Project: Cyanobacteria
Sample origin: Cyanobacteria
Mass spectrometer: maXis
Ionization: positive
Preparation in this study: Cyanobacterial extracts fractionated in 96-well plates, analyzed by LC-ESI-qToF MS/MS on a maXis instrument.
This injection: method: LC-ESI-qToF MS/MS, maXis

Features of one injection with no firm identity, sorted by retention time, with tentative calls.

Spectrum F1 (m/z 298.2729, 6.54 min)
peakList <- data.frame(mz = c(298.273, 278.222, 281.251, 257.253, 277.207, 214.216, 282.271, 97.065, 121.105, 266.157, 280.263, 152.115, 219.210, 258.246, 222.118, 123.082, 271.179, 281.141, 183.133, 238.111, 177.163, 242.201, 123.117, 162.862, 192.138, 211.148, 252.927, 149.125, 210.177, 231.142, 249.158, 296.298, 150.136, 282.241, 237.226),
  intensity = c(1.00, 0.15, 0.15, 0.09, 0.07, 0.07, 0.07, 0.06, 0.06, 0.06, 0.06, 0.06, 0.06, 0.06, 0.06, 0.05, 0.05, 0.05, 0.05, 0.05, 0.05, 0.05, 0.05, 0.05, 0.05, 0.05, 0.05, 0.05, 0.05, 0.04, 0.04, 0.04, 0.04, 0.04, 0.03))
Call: Best ion formula, uncertain: C18H36NO2+.

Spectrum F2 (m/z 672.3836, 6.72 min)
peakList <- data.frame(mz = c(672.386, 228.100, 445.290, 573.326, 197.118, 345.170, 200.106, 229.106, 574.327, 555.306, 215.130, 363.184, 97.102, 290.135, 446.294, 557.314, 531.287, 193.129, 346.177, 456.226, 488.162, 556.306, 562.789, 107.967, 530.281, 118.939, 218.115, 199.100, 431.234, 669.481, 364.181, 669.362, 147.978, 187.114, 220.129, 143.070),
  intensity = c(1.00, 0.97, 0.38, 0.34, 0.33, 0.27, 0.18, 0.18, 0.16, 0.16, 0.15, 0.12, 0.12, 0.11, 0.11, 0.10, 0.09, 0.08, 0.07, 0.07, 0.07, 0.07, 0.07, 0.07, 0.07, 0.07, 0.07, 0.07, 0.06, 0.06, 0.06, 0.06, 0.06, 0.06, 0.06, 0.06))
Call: Likely palmyramide A, CCCC1OC(=O)C(C(C)C)N=C(O)C(C(C)C)N(C)C(=O)C2CCCN2C(=O)C(Cc2ccccc2)OC(=O)C(C)OC(=O)C1(C)C or a close isomer (C36H53N3O9, [M+H]+). Likely class: Peptidomimetics. Confidence 0.86.
Chance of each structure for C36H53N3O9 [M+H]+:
- palmyramide A, CCCC1OC(=O)C(C(C)C)N=C(O)C(C(C)C)N(C)C(=O)C2CCCN2C(=O)C(Cc2ccccc2)OC(=O)C(C)OC(=O)C1(C)C, p=35%
- not listed, p=65%
Peak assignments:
- 97.102 C7H13+
- 143.070 C7H11O3+
- 197.118 C11H17O3+
- 200.106 C13H14NO+
- 220.129 C8H18N3O4+
- 290.135 C11H20N3O6+
- 345.170 C20H25O5+
- 364.181 C25H22N3+
- 431.234 C20H35N2O8+
- 456.226 C22H34NO9+
- 488.162 C23H26N3O9+
- 530.281 C28H40N3O7+
- 555.306 C31H43N2O7+
- 557.314 C32H45O8+
- 573.326 C35H45N2O5+
- 672.386 C36H54N3O9+ precursor

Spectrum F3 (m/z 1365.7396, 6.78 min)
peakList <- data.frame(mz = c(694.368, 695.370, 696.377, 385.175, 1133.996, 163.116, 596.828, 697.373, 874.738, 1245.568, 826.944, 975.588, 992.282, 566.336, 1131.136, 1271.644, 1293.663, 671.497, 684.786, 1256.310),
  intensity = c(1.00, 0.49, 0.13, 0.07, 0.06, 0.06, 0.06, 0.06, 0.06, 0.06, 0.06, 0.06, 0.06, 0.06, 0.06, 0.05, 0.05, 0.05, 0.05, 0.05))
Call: Best ion formula, uncertain: C72H106N6NaO18+. This ion alone may not settle the call. Some main peaks are unassigned, so the spectrum may be mixed.

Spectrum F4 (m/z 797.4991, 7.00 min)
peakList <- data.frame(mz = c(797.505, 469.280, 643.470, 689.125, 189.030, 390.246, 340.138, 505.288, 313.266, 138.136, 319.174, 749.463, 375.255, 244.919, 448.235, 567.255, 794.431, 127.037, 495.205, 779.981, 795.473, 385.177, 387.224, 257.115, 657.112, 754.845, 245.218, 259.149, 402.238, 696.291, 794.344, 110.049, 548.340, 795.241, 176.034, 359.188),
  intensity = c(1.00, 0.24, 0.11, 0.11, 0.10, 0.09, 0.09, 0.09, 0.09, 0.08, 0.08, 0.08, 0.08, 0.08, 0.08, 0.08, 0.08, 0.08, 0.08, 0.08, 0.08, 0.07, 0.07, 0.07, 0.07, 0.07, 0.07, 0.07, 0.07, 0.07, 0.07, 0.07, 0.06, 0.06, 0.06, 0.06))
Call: Best ion formula, uncertain: C43H66N5O9+. What was isolated is the M+1 isotope of that ion. Confidence 0.59.

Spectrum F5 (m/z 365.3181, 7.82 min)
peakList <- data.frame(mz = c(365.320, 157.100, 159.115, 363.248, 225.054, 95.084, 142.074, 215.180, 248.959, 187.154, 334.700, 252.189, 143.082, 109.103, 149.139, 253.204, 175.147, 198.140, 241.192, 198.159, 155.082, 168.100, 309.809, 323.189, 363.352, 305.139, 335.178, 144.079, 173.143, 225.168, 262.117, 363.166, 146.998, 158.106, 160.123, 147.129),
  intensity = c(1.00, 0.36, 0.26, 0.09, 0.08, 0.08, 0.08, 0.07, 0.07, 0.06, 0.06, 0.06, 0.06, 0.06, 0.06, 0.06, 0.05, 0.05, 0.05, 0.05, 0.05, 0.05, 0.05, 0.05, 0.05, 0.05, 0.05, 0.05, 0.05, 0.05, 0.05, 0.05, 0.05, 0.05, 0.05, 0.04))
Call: Best ion formula, uncertain: C27H41+. This scan alone may not settle the call.

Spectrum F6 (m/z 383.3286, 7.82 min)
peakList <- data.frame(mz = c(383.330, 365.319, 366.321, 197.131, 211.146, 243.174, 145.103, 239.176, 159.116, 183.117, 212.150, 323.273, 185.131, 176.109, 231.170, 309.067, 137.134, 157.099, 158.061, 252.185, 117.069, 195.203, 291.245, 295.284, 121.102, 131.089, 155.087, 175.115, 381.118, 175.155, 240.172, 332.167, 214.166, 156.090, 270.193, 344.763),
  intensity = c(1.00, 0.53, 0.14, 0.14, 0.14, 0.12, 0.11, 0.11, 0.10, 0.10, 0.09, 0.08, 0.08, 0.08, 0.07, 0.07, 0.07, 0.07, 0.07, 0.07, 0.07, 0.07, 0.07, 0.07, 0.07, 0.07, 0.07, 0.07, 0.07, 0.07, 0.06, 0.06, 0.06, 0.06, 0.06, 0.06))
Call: Best ion formula, uncertain: C27H43O+.

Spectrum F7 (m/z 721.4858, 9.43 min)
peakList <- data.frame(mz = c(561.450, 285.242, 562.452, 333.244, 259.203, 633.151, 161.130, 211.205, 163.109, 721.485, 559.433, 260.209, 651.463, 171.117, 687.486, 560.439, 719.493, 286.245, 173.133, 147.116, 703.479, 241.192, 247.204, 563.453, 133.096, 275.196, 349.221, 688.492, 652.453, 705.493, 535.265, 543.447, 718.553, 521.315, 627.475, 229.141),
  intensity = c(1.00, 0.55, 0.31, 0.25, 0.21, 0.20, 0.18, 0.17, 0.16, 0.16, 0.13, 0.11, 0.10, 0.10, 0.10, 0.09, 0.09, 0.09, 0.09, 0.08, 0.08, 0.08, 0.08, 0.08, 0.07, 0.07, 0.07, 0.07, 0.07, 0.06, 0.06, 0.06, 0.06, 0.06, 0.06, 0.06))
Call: A weak lead: PA 38:5;O, C41H71O9P, [M+H-H2O]+. Confidence 0.57.
Peak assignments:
- 147.116 C11H15+
- 171.117 C13H15+
- 173.133 C13H17+
- 211.205 C14H27O+
- 229.141 C12H21O4+
- 241.192 C18H25+
- 247.204 C17H27O+
- 259.203 C18H27O+
- 285.242 C17H33O3+
- 333.244 C21H33O3+
- 543.447 C32H64O4P+
- 561.450 C35H61O5+
- 721.485 C41H70O8P+ precursor

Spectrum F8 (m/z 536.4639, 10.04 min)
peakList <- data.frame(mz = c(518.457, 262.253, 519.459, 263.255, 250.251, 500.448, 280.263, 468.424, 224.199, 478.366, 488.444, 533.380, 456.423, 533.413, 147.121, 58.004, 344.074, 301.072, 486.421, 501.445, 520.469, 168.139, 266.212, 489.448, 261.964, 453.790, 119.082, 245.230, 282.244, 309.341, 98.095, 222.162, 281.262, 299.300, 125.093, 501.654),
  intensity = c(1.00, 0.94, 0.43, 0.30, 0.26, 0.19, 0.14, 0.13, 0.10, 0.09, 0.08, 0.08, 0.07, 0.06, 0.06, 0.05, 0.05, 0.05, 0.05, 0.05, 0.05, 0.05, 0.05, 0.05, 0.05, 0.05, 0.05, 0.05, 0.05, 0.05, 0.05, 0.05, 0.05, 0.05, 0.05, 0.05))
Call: Best ion formula, uncertain: C33H62NO4+. This scan alone may not settle the call. Confidence 0.56.
Peak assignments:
- 98.095 C6H12N+
- 168.139 C10H18NO+
- 224.199 C14H26NO+
- 250.251 C17H32N+
- 262.253 C18H32N+
- 266.212 C16H28NO2+
- 280.263 C18H34NO+
- 282.244 C17H32NO2+
- 456.423 C31H54NO+
- 468.424 C32H54NO+
- 488.444 C32H58NO2+
- 500.448 C33H58NO2+
- 518.457 C33H60NO3+

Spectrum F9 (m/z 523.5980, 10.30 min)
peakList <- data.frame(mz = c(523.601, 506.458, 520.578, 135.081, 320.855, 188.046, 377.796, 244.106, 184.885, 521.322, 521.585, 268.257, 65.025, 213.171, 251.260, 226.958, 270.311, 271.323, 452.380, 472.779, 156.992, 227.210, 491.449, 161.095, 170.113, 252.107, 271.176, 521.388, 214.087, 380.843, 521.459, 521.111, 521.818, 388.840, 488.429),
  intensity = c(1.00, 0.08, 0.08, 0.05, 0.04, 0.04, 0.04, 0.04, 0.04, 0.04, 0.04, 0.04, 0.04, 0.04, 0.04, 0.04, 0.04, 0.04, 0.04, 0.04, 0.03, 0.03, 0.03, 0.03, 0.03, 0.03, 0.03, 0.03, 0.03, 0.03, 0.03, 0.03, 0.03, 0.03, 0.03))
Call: Best ion formula, uncertain: C36H76N+. What was isolated is the M+1 isotope of that ion.

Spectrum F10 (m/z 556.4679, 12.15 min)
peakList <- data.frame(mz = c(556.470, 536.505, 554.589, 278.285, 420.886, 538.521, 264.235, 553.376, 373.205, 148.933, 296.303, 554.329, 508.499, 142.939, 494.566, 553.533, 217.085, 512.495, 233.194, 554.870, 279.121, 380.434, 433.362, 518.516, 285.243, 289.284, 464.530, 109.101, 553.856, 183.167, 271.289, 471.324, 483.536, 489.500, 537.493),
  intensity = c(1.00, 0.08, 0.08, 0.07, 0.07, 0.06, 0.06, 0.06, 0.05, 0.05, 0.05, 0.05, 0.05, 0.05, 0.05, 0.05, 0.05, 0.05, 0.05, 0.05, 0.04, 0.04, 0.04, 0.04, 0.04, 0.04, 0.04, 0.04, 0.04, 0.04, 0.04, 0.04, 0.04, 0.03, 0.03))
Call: Best ion formula, uncertain: C34H63NNaO3+. This ion alone may not settle the call.
